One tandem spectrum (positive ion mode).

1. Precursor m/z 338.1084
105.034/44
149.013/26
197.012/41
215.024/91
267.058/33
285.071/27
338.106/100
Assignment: Ion formula probably C18H18NaO5+. What was isolated is the M+1 isotope of that ion. Eluted at 123 s.

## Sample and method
Acquired on: maXis
Preparation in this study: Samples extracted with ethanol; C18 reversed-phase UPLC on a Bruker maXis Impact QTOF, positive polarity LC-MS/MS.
Sample: run type: standard; method: C18 RP-UPLC maXis Impact positive mode; material: standard mix
Keywords: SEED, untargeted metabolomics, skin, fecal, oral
